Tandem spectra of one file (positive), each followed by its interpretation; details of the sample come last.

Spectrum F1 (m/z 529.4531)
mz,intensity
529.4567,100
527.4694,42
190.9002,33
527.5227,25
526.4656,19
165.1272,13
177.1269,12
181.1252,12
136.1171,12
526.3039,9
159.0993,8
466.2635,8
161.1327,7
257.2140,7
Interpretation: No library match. Formula: undetermined. By mass alone: 161.1327 C12H17+. Retention 10.1 min.

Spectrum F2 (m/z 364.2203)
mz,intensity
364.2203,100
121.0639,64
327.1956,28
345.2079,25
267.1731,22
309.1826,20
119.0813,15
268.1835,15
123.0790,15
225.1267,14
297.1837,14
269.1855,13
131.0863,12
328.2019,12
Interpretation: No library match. Formula: undetermined. Retention 3.7 min.

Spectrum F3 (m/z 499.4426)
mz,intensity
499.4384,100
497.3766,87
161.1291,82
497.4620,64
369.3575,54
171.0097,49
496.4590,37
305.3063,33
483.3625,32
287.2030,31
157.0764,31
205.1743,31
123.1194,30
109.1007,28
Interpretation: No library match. Formula: undetermined. By mass alone: 109.1007 C8H13+. Retention 8.4 min.

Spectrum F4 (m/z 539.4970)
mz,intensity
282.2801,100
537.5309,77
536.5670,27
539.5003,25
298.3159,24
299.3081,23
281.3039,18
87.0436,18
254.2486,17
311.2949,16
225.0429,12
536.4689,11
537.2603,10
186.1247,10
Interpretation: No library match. Formula: undetermined. By mass alone: 87.0436 C4H7O2+. Retention 9.2 min.

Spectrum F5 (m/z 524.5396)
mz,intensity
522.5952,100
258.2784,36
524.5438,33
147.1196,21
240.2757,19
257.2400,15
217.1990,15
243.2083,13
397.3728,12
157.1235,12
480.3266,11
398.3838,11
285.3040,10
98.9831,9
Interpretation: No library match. Formula: undetermined. Retention 9.9 min.

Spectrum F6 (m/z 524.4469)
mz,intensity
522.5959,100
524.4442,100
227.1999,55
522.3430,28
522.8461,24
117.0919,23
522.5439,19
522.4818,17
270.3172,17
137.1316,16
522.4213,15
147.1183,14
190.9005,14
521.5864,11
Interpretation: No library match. Formula: undetermined. By mass alone: 137.1316 C10H17+. Retention 8.7 min.

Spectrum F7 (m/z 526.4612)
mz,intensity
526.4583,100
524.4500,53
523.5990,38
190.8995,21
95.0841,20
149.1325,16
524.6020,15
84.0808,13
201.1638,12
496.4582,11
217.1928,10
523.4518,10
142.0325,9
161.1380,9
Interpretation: Best ion formula, uncertain: C35H60NO2+. This scan alone may not settle the call. Retention 9.3 min.

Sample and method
Organism or sample type: Homo sapiens
Instrument: maXis
Study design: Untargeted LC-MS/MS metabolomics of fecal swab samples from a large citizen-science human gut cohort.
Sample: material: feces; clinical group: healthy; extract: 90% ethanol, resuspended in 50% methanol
Data set: AmericanGut3K dataset
Accession: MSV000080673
